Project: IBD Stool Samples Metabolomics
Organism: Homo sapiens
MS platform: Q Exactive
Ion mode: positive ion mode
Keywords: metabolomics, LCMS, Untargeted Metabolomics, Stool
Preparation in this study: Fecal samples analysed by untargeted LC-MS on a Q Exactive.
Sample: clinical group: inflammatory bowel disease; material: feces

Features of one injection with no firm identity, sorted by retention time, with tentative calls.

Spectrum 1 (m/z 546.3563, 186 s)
70.065	25	C4H8N+
72.081	10	C4H10N+
84.081	9	C5H10N+
86.097	28	C5H12N+
87.044	9	C4H7O2+
89.060	32
91.889	9
110.072	70	C5H8N3+
120.081	14	C8H10N+
133.086	15
156.077	100	C6H10N3O2+
180.102	21	C10H14NO2+
229.155	9	C11H21N2O3+
546.356	14	C30H48N3O6+ precursor
Tentative composition C30H48N3O6+. This scan alone may not settle the call.
Candidates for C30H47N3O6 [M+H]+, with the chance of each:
His-CA, CC(CCC(=O)NC(Cc1cnc[nH]1)C(=O)O)C1CCC2C3C(O)CC4CC(O)CCC4(C)C3CC(O)C12C 0.07
His-bMCA, CC(CCC(=O)NC(Cc1cnc[nH]1)C(=O)O)C1CCC2C3C(O)C(O)C4CC(O)CCC4(C)C3CCC12C (in silico) 0.04
something else 0.89

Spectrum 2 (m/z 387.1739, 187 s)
70.066	30	C4H8N+
71.050	75	C4H7O+
84.081	50	C5H10N+
88.076	46	C4H10NO+
144.081	26	C10H10N+
210.128	37	C15H16N+
228.138	100	C15H18NO+
229.142	24
298.090	29	C17H16NO2S+ loss of C4H11NO
300.105	12	C17H18NO2S+ loss of C4H9NO
352.137	14	C21H22NO2S+ loss of H2O + NH3
370.147	47	C21H24NO3S+ loss of NH3
371.151	15
387.174	41	C21H27N2O3S+ precursor
Tentative composition C21H27N2O3S+.

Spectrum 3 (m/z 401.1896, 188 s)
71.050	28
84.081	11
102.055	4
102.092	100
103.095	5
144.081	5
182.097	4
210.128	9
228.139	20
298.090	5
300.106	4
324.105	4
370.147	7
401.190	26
Candidate ion formulas, none certain: C22H29N2O3S+ 0.72. The first would be C22H28N2O3S as [M+H]+. Under C22H29N2O3S+: fragments: 370.147 C21H24NO3S+, 300.106 C17H18NO2S+, 298.090 C17H16NO2S+, 228.139 C15H18NO+, 210.128 C15H16N+, 144.081 C10H10N+, 102.092 C5H12NO+, 102.055 C4H8NO2+, 84.081 C5H10N+, 71.050 C4H7O+. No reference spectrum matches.

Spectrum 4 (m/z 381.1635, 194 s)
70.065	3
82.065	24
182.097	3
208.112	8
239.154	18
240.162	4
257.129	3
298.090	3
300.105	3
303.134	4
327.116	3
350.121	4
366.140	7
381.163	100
Neutral losses: CH5N to 350.121. Candidate ion formulas, none certain: C22H25N2O2S+ 0.60. The first would be C22H24N2O2S as [M+H]+. Under C22H25N2O2S+: fragment formulas: 350.121 C21H20NO2S+, 327.116 C18H19N2O2S+, 300.105 C17H18NO2S+, 298.090 C17H16NO2S+, 257.129 C15H17N2O2+, 239.154 C16H19N2+, 208.112 C15H14N+, 182.097 C13H12N+, 82.065 C5H8N+, 70.065 C4H8N+. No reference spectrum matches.

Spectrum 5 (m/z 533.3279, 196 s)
84.081	43	C5H10N+
85.029	26	C4H5O2+
89.060	26
126.022	100	C2H8NO3S+
166.087	21	C9H12NO2+
180.102	69	C10H14NO2+
208.064	28	C7H14NO4S+
213.164	25	C16H21+
227.143	26	C16H19O+
319.242	46
337.253	79
338.257	23
462.268	92	C26H40NO4S+ loss of H9NO3
463.270	35
[M+NH4]+ of C26H45NO7S; a weak lead is Taurocholic acid, CC(CCC(=O)NCCS(=O)(=O)O)C1CCC2C3C(O)CC4CC(O)CCC4(C)C3CC(O)C12C or something close to it. Class: Steroids and steroid derivatives.

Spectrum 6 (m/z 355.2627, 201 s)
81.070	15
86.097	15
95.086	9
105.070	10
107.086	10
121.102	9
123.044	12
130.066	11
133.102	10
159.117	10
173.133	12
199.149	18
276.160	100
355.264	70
Low-mass fragments fit 173.133 C13H17+, 159.117 C12H15+, 133.102 C10H13+, 130.066 C9H8N+, 123.044 C7H7O2+, 121.102 C9H13+, 107.086 C8H11+, 105.070 C8H9+, 95.086 C7H11+, 86.097 C5H12N+, 81.070 C6H9+. Commonly read as 86.097 (leucine or isoleucine immonium), though other structures fit. No confident formula. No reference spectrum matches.

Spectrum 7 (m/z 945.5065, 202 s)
85.029	37	C4H5O2+
91.039	19	C3H7O3+
95.086	32	C7H11+
97.029	29	C5H5O2+
107.086	21	C8H11+
109.101	23	C8H13+
121.101	20	C9H13+
127.039	19	C6H7O3+
141.019	100	C6H5O4+
147.117	22	C11H15+
149.133	28	C11H17+
421.347	53	C30H45O+
422.350	20
439.357	50	C30H47O2+
C47H77O19+; most likely C47H76O19 as [M+H]+. No structure assigned.
Candidates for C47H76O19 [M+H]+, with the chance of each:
Kudzusaponin SA2, CC1(C)CC2C3=CCC4C5(C)CCC(OC6OC(C(=O)O)C(O)C(O)C6OC6OC(CO)C(O)C(O)C6O)C(C)(CO)C5CCC4(C)C3(C)CCC2(C)C(OC2OCC(O)C(O)C2O)C1O 0.15
something else 0.85

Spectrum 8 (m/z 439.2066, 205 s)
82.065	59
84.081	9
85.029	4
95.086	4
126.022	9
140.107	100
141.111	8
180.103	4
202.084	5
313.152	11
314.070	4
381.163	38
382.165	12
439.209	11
Low-mass fragments fit 140.107 C8H14NO+, 84.081 C5H10N+, 82.065 C5H8N+. No confident formula. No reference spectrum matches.

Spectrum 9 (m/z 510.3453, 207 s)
67.055	12	C5H7+
85.029	100	C4H5O2+
91.054	12	C7H7+
95.086	13	C7H11+
102.055	13	C4H8NO2+
109.101	11	C8H13+
119.086	14	C9H11+
120.066	30	C4H10NO3+
131.086	12	C10H11+
144.102	12	C7H14NO2+
145.101	15	C11H13+
298.090	15
337.253	19
456.311	17	C28H42NO4+ loss of 3 H2O
[M+H]+ of C28H47NO7; probably Thr-CA, CC(O)C(NC(=O)CCC(C)C1CCC2C3C(O)CC4CC(O)CCC4(C)C3CC(O)C12C)C(=O)O or a near isomer. Class: Steroids and steroid derivatives.

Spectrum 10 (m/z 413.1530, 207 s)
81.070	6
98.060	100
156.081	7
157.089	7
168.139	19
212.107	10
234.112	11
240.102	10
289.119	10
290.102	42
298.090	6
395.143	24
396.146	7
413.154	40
Neutral losses: H2O to 395.143. Low-mass fragments fit 168.139 C10H18NO+, 156.081 C11H10N+, 98.060 C5H8NO+, 81.070 C6H9+. Candidate ion formulas, none certain: C16H26N2NaO9+ 0.09. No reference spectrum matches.

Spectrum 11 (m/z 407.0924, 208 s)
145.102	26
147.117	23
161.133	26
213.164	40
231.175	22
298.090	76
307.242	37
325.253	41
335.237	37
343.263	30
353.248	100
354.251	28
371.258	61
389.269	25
Low-mass fragments fit 161.133 C12H17+, 147.117 C11H15+, 145.102 C11H13+. No confident formula. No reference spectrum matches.

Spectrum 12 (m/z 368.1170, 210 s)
70.065	100	C4H8N+
112.076	3
137.060	7	C8H9O2+
158.097	6	C11H12N+
203.071	33	C12H11O3+
204.074	4
288.160	30	C17H22NO3+ loss of SO3
289.163	8
300.106	6
368.116	6	C17H22NO6S+ precursor
C17H22NO6S+; most likely C17H21NO6S as [M+H]+. No structure assigned. This scan alone may not settle the call.
Candidates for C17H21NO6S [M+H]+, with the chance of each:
COc1cc(C=CC=CC(=O)N2CCCCC2)ccc1OS(=O)(=O)O (in silico) 0.17
something else 0.83

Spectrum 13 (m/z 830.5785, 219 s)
213.164	9	C16H21+
243.138	9	C16H19O2+
307.242	26	C23H31+
308.246	7
325.253	20	C23H33O+
335.237	16	C24H31O+
353.248	62	C24H33O2+
354.251	18
371.259	29	C24H35O3+
372.262	7
389.269	64	C24H37O4+
390.272	15
407.280	100	C24H39O5+
408.283	26
Tentatively 3-alpha-7-beta-12-keto, CC(CCC(=O)O)C1CCC2C3C(O)CC4CC(O)CCC4(C)C3CC(=O)C12C (C24H38O5, [2M+NH4]+). Class: Steroids and steroid derivatives. Another ion of the same compound would help confirm this.

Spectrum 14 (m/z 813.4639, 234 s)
85.029	35	C4H5O2+
91.039	19	C3H7O3+
95.086	32	C7H11+
109.101	31	C8H13+
121.101	20	C9H13+
135.117	29	C10H15+
141.019	100	C6H5O4+
149.133	24	C11H17+
163.060	21	C6H11O5+
201.164	21	C15H21+
203.180	21	C15H23+
421.346	20	C30H45O+
439.357	31	C30H47O2+
457.368	23	C30H49O3+
[M+H]+ of C42H68O15; a weak lead is Kudzusaponin SA1, CC1(C)CC2C3=CCC4C5(C)CCC(OC6OC(C(=O)O)C(O)C(O)C6OC6OC(CO)C(O)C(O)C6O)C(C)(CO)C5CCC4(C)C3(C)CCC2(C)C(O)C1O or something close to it.
Candidates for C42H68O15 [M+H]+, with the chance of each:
Kudzusaponin SA1, CC1(C)CC2C3=CCC4C5(C)CCC(OC6OC(C(=O)O)C(O)C(O)C6OC6OC(CO)C(O)C(O)C6O)C(C)(CO)C5CCC4(C)C3(C)CCC2(C)C(O)C1O 0.09
CC1(CO)CCC2(CO)C(O)CC3(C)C(=CCC4C5(C)CCC(OC6OC(C(=O)O)C(O)C(OC7OC(CO)C(O)C(O)C7O)C6O)C(C)(C)C5CCC43C)C2C1 0.05
something else 0.86

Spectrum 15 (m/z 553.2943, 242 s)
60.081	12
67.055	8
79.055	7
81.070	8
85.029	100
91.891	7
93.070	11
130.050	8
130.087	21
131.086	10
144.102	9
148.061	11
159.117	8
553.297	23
Low-mass fragments fit 159.117 C12H15+, 148.061 C5H10NO4+, 144.102 C7H14NO2+, 131.086 C10H11+, 130.087 C6H12NO2+, 130.050 C5H8NO3+, 93.070 C7H9+, 85.029 C4H5O2+, 81.070 C6H9+, 79.055 C6H7+, 67.055 C5H7+, 60.081 C3H10N+. Commonly read as 85.029 (the acylcarnitine marker), though other structures fit. Candidate ion formulas, none certain: C28H45N2O7S+ 0.45. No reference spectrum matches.

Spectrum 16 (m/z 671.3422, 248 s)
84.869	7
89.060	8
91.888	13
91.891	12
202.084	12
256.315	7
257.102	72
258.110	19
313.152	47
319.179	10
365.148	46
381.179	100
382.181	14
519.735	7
Low-mass fragments fit 89.060 C4H9O2+. No confident formula. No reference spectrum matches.

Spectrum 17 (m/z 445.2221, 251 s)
87.008	18	C3H3O3+
121.065	19	C8H9O+
130.050	28
147.081	100	C10H11O+
148.061	22
171.081	31	C12H11O+
173.096	50	C12H13O+
185.097	17	C13H13O+
225.128	19	C16H17O+
226.136	44	C16H18O+•
237.127	14	C17H17O+
241.159	21	C17H21O+
319.133	25
427.212	16	C25H31O6+ loss of H2O
C25H33O7+; most likely C25H32O7 as [M+H]+. No structure assigned. Class: Steroids and steroid derivatives.
Candidates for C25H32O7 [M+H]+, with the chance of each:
CCCC1OC2CC3C4CCC5=CC(=O)C=CC5(C)C4C(O)CC3(C)C2(C(=O)C(=O)O)O1 (in silico) 0.14
CCC(=O)OCC(=O)C12OCOC1CC1C3CCC4=CC(=O)C=CC4(C)C3C(O)CC12C 0.04
CC1OCOC2(CCC3C4CCC5=CC(=O)C=CC5(C)C4C(O)CC32C)C(=O)COC1=O 0.04
something else 0.78

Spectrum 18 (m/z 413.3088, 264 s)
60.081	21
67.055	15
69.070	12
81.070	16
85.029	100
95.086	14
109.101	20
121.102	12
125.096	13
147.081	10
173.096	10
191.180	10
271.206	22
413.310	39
Low-mass fragments fit 125.096 C8H13O+, 121.102 C9H13+, 109.101 C8H13+, 95.086 C7H11+, 85.029 C4H5O2+, 81.070 C6H9+, 69.070 C5H9+, 67.055 C5H7+, 60.081 C3H10N+. Commonly read as 85.029 (the acylcarnitine marker), though other structures fit. No confident formula. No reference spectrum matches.

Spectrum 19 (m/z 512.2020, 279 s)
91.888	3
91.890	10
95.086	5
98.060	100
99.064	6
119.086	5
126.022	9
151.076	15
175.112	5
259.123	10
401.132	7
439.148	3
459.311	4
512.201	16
Low-mass fragments fit 119.086 C9H11+, 98.060 C5H8NO+. No confident formula. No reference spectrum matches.

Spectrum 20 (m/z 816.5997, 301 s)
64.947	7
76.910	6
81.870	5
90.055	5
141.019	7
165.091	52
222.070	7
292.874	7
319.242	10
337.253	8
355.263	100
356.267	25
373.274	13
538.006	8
Low-mass fragments fit 141.019 C6H5O4+, 90.055 C3H8NO2+. No confident formula. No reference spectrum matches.

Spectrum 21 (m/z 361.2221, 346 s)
57.070	3
90.977	12
95.086	4	C7H11+
129.019	100	C5H5O4+
130.022	7
139.003	4
157.013	6	C6H5O5+
158.964	6
163.075	4	C10H11O2+
185.081	38	C9H13O4+
186.085	3
259.154	4
Tentatively Tributyl citrate, CCCCOC(=O)CC(O)(CC(=O)OCCCC)C(=O)OCCCC (C18H32O7, [M+H]+). Class: Carboxylic acids and derivatives.
Candidates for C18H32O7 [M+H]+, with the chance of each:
Tributyl citrate, CCCCOC(=O)CC(O)(CC(=O)OCCCC)C(=O)OCCCC 0.57
dibutyl 2-(1-butylperoxyethenyl)-2-hydroxybutanedioate, C=C(OOCCCC)C(O)(CC(=O)OCCCC)C(=O)OCCCC 0.12
tris(2-methylpropyl) 2-hydroxypropane-1,2,3-tricarboxylate, CC(C)COC(=O)CC(O)(CC(=O)OCC(C)C)C(=O)OCC(C)C 0.04
CCCCOC(=O)CC(O)(CC(=O)OCC(C)C)C(=O)OCC(C)C 0.04
something else 0.23

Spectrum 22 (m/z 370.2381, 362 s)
62.060	15	C2H8NO+
69.070	14	C5H9+
73.029	9	C3H5O2+
84.081	23	C5H10N+
86.097	68	C5H12N+
90.977	14
95.085	9	C7H11+
98.096	18	C6H12N+
112.076	15	C6H10NO+
121.101	10	C9H13+
135.044	69	C8H7O2+
165.091	21	C10H13O2+
227.129	9
370.238	100	C23H32NO3+ precursor
C23H32NO3+; most likely C23H31NO3 as [M+H]+. No structure assigned. Class: Benzodioxoles.
Candidates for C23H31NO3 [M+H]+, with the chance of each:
O=C(C=CC=CCCCCCCc1ccc2c(c1)OCO2)N1CCCCC1 0.45
something else 0.55
